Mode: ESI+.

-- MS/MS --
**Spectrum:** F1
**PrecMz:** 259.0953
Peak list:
(94.0661 8) C6H8N+
(102.0586 8)
(110.0159 7)
(121.9897 7)
(127.0393 7) C6H7O3+
(130.0511 100) C5H8NO3+
(132.1008 22)
(140.0023 8)
(143.9763 6)
(148.1068 6)
(152.0210 6)
(163.0248 9) C5H7O6+ (C5H8N2 lost)
(170.0786 10)
(172.0185 12)
(186.0148 7)
(194.1175 6)
(214.8122 6)
(232.8962 8)
Ion formula C10H15N2O6+; adduct and structure open. A better scan would help confirm this. Elutes at 6.0 min.

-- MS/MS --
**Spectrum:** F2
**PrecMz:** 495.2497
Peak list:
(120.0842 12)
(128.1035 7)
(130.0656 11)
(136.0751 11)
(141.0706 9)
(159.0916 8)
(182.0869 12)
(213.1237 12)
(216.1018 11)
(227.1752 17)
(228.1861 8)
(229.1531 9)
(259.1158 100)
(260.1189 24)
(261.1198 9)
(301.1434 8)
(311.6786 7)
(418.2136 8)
By mass alone: 141.0706 C11H9+, 130.0656 C9H8N+. Elutes at 17.3 min.

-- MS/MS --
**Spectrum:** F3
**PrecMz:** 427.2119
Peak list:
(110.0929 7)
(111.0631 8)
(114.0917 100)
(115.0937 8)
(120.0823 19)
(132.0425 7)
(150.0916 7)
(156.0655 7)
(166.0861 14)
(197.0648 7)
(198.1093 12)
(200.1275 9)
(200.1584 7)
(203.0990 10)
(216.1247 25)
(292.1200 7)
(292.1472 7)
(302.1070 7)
No annotation. Elutes at 18.7 min.

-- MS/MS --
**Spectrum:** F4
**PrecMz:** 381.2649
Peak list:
(111.1174 7) C8H15+
(171.0631 100) C6H12NaO4+
(172.0639 12)
(173.0775 26) C6H14NaO4+
(204.8922 7)
(363.2489 5) C20H36NaO4+ (H2O lost)
(365.2682 8)
(381.2601 90) C20H38NaO5+ precursor
Tentative composition C20H38NaO5+. Elutes at 31.2 min.

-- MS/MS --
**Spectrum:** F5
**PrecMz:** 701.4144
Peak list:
(158.9648 7)
(211.1315 3)
(223.0662 3)
(226.9526 29)
(227.9558 3)
(294.9375 4)
(315.1052 11)
(316.1106 3)
(356.0708 4)
(362.9284 6)
(409.2921 27)
(410.2925 7)
(411.2973 3)
(503.2491 18)
(504.2484 4)
(555.3488 11) C28H52NaO9+
(556.3548 4)
(701.4091 100) C34H62NaO13+ precursor
Ion formula C34H62NaO13+; adduct and structure open. Class: Fatty Acyls. Elutes at 38.3 min.

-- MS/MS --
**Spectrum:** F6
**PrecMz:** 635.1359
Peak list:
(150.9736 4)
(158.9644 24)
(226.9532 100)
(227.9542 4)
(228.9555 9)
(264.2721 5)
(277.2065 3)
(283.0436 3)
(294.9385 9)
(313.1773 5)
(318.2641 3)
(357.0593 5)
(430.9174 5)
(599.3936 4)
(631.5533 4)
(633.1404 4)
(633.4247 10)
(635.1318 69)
Reads as inorganic or metal-containing ion. Elutes at 40.7 min.

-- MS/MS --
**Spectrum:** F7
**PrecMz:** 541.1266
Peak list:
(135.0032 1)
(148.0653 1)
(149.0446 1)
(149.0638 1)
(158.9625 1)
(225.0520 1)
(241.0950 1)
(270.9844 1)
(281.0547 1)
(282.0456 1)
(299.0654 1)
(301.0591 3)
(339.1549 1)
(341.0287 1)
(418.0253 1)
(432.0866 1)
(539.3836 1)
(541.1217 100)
Ranked ion formulas (unconfirmed): C21H25N4O11S+ 0.10. Elutes at 44.3 min.

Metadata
Species: Pseudomonas aeruginosa
Mass spectrometer: maXis
Preparation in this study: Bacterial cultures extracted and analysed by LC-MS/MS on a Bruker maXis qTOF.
Sample: treatment: Pseudomonas quinolone signal; strain: PAO1 phzF2 transposon mutant; genotype: phzF2 transposon insertion mutant
Study: Paeruginosa PAO1 - PhzF2 metabolomics
Repository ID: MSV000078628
